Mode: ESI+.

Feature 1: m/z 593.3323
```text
55.0547 : 426 "C4H7+",
81.0700 : 654 "C6H9+",
83.0857 : 729 "C6H11+",
86.0964 : 442 "C5H12N+",
124.0756 : 665 "C7H10NO+",
126.0914 : 578 "C7H12NO+",
166.0862 : 2544 "C9H12NO2+",
178.0859 : 493 "C10H12NO2+",
180.1017 : 1295 "C10H14NO2+",
285.1595 : 712 "C17H21N2O2+",
301.1526 : 440,
343.1651 : 4744 "C19H23N2O4+",
344.1705 : 8774,
345.1798 : 10000 "C19H25N2O4+",
346.1836 : 1578,
467.2381 : 386,
468.2485 : 4810 "C26H34N3O5+",
469.2528 : 1680,
470.2642 : 2108 "C26H36N3O5+",
471.2654 : 555,
593.3323 : 5200 "C33H45N4O6+ (precursor)"
```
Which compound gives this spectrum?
[M+H]+ of C33H44N4O6; best candidate, uncertain: Urobilinogen, CCC1=C(C)C(Cc2[nH]c(Cc3[nH]c(CC4NC(=O)C(C)=C4CC)c(C)c3CCC(=O)O)c(CCC(=O)O)c2C)NC1=O. Class: Tetrapyrroles and derivatives. RT = 3.2 min.
Structure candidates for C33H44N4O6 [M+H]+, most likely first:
Urobilinogen, CCC1=C(C)C(Cc2[nH]c(Cc3[nH]c(CC4NC(=O)C(C)=C4CC)c(C)c3CCC(=O)O)c(CCC(=O)O)c2C)NC1=O 52%
not listed 48%

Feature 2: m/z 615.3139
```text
72.0811 : 320,
86.0965 : 934 "C5H12N+",
110.0714 : 360,
116.0705 : 344,
134.0964 : 632 "C9H12N+",
146.0575 : 1270 "C7H9NNaO+",
148.0731 : 3376 "C7H11NNaO+",
156.0781 : 592 "C9H11NNa+",
188.0685 : 789 "C9H11NNaO2+",
189.0763 : 1193,
190.0836 : 3901 "C9H13NNaO2+",
202.0836 : 10000 "C10H13NNaO2+",
203.0863 : 1096,
227.1547 : 355,
255.1850 : 851 "C17H23N2+",
278.1746 : 646 "C16H24NO3+",
279.1461 : 670,
281.1614 : 1140,
307.1406 : 659,
313.1513 : 2971,
315.1669 : 1772,
321.1565 : 924,
322.1628 : 1013,
325.1519 : 2412,
326.1543 : 669,
327.1675 : 1197,
365.1475 : 2081,
366.1536 : 3577,
367.1602 : 1168,
446.2402 : 323,
490.2286 : 2546 "C26H33N3NaO5+",
491.2398 : 2007,
492.2446 : 1758 "C26H35N3NaO5+",
615.3153 : 7808 "C33H44N4NaO6+ (precursor)"
```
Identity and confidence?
[M+Na]+ of C33H44N4O6; best candidate, uncertain: Urobilinogen, CCC1=C(C)C(Cc2[nH]c(Cc3[nH]c(CC4NC(=O)C(C)=C4CC)c(C)c3CCC(=O)O)c(CCC(=O)O)c2C)NC1=O. RT = 3.2 min.
Structure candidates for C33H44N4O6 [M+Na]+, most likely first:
Urobilinogen, CCC1=C(C)C(Cc2[nH]c(Cc3[nH]c(CC4NC(=O)C(C)=C4CC)c(C)c3CCC(=O)O)c(CCC(=O)O)c2C)NC1=O 64%
CCC1=C(C)C(Cc2[nH]c(Cc3[nH]c(CC4NC(=O)C(CC)=C4C)c(C)c3CCC(=O)O)c(CCC(=O)O)c2C)NC1=O 4%
not listed 32%

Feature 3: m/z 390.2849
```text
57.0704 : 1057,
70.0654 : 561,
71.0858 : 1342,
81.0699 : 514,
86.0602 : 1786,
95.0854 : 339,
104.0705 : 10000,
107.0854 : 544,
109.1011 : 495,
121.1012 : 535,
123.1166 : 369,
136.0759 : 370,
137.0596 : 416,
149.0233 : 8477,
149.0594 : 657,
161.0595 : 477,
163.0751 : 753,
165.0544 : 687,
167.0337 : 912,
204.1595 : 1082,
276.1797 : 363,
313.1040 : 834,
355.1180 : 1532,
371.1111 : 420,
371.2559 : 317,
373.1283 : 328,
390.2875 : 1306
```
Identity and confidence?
Small ions: 121.1012 C9H13+, 107.0854 C8H11+, 104.0705 C4H10NO2+, 86.0602 C4H8NO+, 81.0699 C6H9+, 71.0858 C5H11+, 70.0654 C4H8N+, 57.0704 C4H9+. RT = 3.2 min

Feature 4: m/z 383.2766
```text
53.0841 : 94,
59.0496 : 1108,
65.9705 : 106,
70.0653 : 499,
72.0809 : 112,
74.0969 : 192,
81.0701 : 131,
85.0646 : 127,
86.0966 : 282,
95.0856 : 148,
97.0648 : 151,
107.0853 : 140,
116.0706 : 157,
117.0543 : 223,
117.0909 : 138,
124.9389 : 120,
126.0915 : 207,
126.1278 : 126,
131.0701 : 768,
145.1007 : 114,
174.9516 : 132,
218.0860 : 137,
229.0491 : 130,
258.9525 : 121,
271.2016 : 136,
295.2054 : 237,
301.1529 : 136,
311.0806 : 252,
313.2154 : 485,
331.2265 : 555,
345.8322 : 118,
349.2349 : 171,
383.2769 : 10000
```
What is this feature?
Small ions: 145.1007 C11H13+, 126.1278 C8H16N+, 117.0543 C5H9O3+, 116.0706 C5H10NO2+, 107.0853 C8H11+, 95.0856 C7H11+, 86.0966 C5H12N+, 81.0701 C6H9+, 74.0969 C4H12N+, 72.0809 C4H10N+, 70.0653 C4H8N+, 59.0496 C3H7O+. Often a marker: 86.0966 (leucine or isoleucine immonium), 70.0653 (proline immonium); isomers are possible. RT = 3.1 min

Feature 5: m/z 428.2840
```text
59.0496 : 7192 "C3H7O+",
70.0653 : 369,
86.0965 : 333,
89.0598 : 600 "C4H9O2+",
103.0753 : 1656 "C5H11O2+",
117.0909 : 654 "C6H13O2+",
131.0702 : 10000 "C6H11O3+",
132.0736 : 632,
175.1329 : 309,
189.1121 : 460 "C9H17O4+"
```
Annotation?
Likely formula C19H38O9 ([M+NH4]+, ion C19H42NO9+). RT = 3.1 min

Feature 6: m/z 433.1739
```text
56.9515 : 83,
70.0654 : 628 "C4H8N+",
71.0860 : 98 "C5H11+",
72.0811 : 161 "C4H10N+",
73.0287 : 107 "C3H5O2+",
81.0699 : 234 "C6H9+",
83.0854 : 163 "C6H11+",
86.0964 : 440 "C5H12N+",
89.0596 : 398,
91.0541 : 141 "C7H7+",
93.0702 : 103 "C7H9+",
109.1012 : 213 "C8H13+",
120.0651 : 558 "C4H10NO3+",
124.0391 : 446 "C6H6NO2+",
126.0909 : 143 "C7H12NO+",
133.1012 : 113 "C10H13+",
137.0596 : 179 "C8H9O2+",
180.1014 : 174 "C10H14NO2+",
181.0501 : 213 "C9H9O4+",
250.2330 : 122,
271.7166 : 107,
291.0963 : 1129,
335.2243 : 148,
349.3083 : 135,
433.1735 : 10000 "C23H26N2NaO5+ (precursor)"
```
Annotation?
[M+Na]+ of C23H26N2O5; best candidate, uncertain: COc1cc(C=CC(=O)NCCCCNC(=O)C=Cc2ccc(O)cc2)ccc1O. Another ion of the same compound would help confirm this. RT = 3.2 min

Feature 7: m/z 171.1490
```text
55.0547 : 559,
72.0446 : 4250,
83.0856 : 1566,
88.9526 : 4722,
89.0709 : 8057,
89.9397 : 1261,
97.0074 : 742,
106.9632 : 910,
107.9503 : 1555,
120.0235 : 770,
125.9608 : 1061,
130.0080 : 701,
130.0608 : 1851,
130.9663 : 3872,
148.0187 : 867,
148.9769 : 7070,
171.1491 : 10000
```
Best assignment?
[M+H]+ of C9H18N2O; best candidate, uncertain: 3-Cyclohexyl-1,1-dimethylurea, CN(C)C(=O)NC1CCCCC1. RT = 3.2 min

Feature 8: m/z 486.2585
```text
70.0653 : 353,
72.0811 : 428 "C4H10N+",
86.0965 : 758 "C5H12N+",
116.0704 : 450 "C5H10NO2+",
140.0679 : 340,
145.0283 : 1560 "C9H5O2+",
177.0546 : 10000 "C10H9O3+",
178.0583 : 1141,
248.1283 : 329,
265.1544 : 4011 "C14H21N2O3+",
266.1566 : 531,
291.1326 : 311,
441.2007 : 1044 "C24H29N2O6+"
```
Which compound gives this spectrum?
Tentative composition C26H36N3O6+. Another ion of the same compound would help confirm this. RT = 3.1 min

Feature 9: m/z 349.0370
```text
67.0545 : 3811 "C5H7+",
69.0702 : 2314 "C5H9+",
71.0494 : 1956 "C4H7O+",
79.0543 : 1249 "C6H7+",
81.0700 : 5396 "C6H9+",
83.0857 : 1522 "C6H11+",
85.0648 : 1752 "C5H9O+",
93.0698 : 4365 "C7H9+",
95.0855 : 7222 "C7H11+",
97.0647 : 1339 "C6H9O+",
97.1012 : 1284,
99.0803 : 1309 "C6H11O+",
105.0700 : 1069 "C8H9+",
107.0856 : 3945 "C8H11+",
109.1012 : 3459 "C8H13+",
119.0854 : 1285 "C9H11+",
121.1010 : 8257 "C9H13+",
125.0957 : 1902 "C8H13O+",
131.0854 : 1300 "C10H11+",
133.1013 : 1825 "C10H13+",
135.1167 : 7095,
139.1116 : 2927,
145.1009 : 1089,
147.1167 : 2837,
149.0960 : 1175 "C10H13O+",
149.1325 : 2732,
159.1167 : 1268,
185.1168 : 1511,
203.1279 : 1097,
241.1954 : 1609,
259.2048 : 3345,
277.2155 : 10000,
278.2194 : 2065,
295.2255 : 4407,
313.2359 : 1602,
349.0364 : 3035 "C12H14KN4O4S+ (precursor)"
```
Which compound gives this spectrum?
Tentative composition C12H14KN4O4S+. Another ion of the same compound would help confirm this. RT = 3.1 min

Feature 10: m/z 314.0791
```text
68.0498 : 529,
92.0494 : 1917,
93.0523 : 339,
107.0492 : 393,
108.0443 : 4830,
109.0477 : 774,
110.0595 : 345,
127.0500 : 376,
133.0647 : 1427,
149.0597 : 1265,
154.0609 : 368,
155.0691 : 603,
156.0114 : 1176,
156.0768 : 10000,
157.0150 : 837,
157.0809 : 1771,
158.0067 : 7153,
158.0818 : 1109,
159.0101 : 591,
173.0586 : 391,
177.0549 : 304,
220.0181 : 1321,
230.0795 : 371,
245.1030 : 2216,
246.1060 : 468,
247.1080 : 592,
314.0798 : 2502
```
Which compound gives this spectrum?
Small ions: 158.0818 C7H12NO3+, 92.0494 C6H6N+, 68.0498 C4H6N+. Tentative formulas, best first: C12H16N3O5S+, score 0.11. RT = 3.1 min

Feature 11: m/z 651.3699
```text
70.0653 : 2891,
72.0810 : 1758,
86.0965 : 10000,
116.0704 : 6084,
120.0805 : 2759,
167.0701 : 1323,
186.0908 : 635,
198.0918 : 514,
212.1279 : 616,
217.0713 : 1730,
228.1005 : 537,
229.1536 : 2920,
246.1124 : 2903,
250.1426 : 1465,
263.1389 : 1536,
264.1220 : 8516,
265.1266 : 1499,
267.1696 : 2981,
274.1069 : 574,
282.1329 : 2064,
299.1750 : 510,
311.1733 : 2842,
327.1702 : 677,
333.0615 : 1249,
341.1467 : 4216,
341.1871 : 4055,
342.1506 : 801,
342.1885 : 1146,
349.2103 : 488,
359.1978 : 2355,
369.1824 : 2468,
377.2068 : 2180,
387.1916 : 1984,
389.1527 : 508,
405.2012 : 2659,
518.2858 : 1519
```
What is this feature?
Small ions: 120.0805 C8H10N+, 116.0704 C5H10NO2+, 86.0965 C5H12N+, 72.0810 C4H10N+, 70.0653 C4H8N+. Often a marker: 120.0805 (phenylalanine immonium), 86.0965 (leucine or isoleucine immonium), 70.0653 (proline immonium); isomers are possible. RT = 3.1 min

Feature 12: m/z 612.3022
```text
69.0700 : 325 "C5H9+",
70.0654 : 2073 "C4H8N+",
72.0808 : 738 "C4H10N+",
74.0605 : 322 "C3H8NO+",
84.0807 : 450 "C5H10N+",
86.0965 : 2979 "C5H12N+",
93.0767 : 317,
98.0597 : 305 "C5H8NO+",
116.0704 : 1615 "C5H10NO2+",
120.0805 : 2148 "C8H10N+",
202.0838 : 557 "C10H13NNaO2+",
210.0752 : 570 "C10H12NO4+",
263.1404 : 338,
283.2858 : 320,
365.1478 : 2231,
420.9540 : 350,
510.5749 : 351,
602.0260 : 394,
612.3038 : 10000 "C34H43N3NaO6+ (precursor)"
```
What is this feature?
Tentative composition C34H43N3NaO6+. Another ion of the same compound would help confirm this. RT = 3.3 min

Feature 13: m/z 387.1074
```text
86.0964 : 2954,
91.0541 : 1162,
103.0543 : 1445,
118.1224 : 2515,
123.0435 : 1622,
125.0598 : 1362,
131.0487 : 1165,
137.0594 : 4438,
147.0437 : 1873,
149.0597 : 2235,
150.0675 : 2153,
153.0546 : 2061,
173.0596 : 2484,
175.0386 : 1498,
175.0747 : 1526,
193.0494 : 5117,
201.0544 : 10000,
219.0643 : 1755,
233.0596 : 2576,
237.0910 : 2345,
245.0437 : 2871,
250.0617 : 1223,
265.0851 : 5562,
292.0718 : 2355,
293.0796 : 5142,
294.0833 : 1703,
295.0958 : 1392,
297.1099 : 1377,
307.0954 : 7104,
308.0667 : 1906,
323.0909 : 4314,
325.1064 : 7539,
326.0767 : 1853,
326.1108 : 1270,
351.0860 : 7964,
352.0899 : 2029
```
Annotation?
Neutral losses: 2 H2O to 351.0860, CH2O2 + H2O to 323.0909. Small ions: 118.1224 C6H16NO+, 103.0543 C8H7+, 91.0541 C7H7+, 86.0964 C5H12N+. Often a marker: 86.0964 (leucine or isoleucine immonium); isomers are possible. Tentative formulas, best first: C21H15N4O4+, score 0.09. RT = 3.3 min

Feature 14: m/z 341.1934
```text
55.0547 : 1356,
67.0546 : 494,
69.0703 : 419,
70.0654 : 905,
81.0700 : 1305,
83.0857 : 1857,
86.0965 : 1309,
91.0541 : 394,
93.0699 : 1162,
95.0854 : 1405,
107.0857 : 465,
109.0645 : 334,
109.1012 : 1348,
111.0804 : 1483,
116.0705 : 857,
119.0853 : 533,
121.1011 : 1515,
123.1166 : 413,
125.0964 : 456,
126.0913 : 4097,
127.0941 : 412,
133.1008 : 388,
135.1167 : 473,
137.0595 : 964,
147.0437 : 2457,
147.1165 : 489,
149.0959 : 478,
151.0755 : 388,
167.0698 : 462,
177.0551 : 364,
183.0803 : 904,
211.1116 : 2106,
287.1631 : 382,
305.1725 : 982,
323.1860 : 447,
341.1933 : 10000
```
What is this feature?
Neutral losses: 2 H2O to 305.1725. Small ions: 147.1165 C11H15+, 135.1167 C10H15+, 133.1008 C10H13+, 123.1166 C9H15+, 121.1011 C9H13+, 119.0853 C9H11+, 116.0705 C5H10NO2+, 109.1012 C8H13+, 107.0857 C8H11+, 95.0854 C7H11+, 93.0699 C7H9+, 91.0541 C7H7+, 86.0965 C5H12N+, 83.0857 C6H11+, 81.0700 C6H9+, 70.0654 C4H8N+, 69.0703 C5H9+, 67.0546 C5H7+, 55.0547 C4H7+. Often a marker: 86.0965 (leucine or isoleucine immonium), 70.0654 (proline immonium); isomers are possible. RT = 3.2 min

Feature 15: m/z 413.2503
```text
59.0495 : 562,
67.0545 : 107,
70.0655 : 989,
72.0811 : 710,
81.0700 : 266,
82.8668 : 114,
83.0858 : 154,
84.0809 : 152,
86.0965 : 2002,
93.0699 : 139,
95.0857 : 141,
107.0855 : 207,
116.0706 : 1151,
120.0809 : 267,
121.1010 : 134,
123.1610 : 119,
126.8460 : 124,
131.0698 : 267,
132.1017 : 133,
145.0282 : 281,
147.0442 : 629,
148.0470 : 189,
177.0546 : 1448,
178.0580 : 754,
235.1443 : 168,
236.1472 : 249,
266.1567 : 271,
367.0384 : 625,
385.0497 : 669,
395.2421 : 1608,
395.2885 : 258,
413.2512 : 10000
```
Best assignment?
Neutral losses: H2O to 395.2421. Small ions: 121.1010 C9H13+, 120.0809 C8H10N+, 116.0706 C5H10NO2+, 107.0855 C8H11+, 95.0857 C7H11+, 93.0699 C7H9+, 86.0965 C5H12N+, 84.0809 C5H10N+, 83.0858 C6H11+, 81.0700 C6H9+, 72.0811 C4H10N+, 70.0655 C4H8N+, 67.0545 C5H7+, 59.0495 C3H7O+. Often a marker: 86.0965 (leucine or isoleucine immonium), 70.0655 (proline immonium); isomers are possible. RT = 3.1 min

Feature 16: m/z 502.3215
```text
59.0496 : 7305 "C3H7O+",
70.0655 : 1359,
72.0811 : 382,
86.0965 : 1300,
89.0596 : 1891 "C4H9O2+",
103.0752 : 1919 "C5H11O2+",
112.0870 : 390,
116.0708 : 598,
131.0702 : 10000 "C6H11O3+",
132.0739 : 319,
133.0857 : 1637 "C6H13O3+",
140.0681 : 1030,
189.1124 : 311,
239.1470 : 336,
297.1910 : 318
```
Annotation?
Tentative composition C22H48NO11+. RT = 3.1 min

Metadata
Organism: Mus musculus
Instrument: Q Exactive
Preparation in this study: Fecal extracts; Kinetex C18 UHPLC, 9 min gradient water/acetonitrile with 0.1% formic acid; Q Exactive positive mode data-dependent MS/MS, MS1 150-1500 m/z.
Study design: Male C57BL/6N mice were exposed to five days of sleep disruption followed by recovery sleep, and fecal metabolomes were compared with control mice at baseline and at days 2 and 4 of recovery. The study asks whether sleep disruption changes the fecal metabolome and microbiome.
Material: feces
Method: C18 UHPLC, Q Exactive, positive mode
Strain: C57BL/6N
Project: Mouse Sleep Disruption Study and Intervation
Tags: Sleep Disruption
Repository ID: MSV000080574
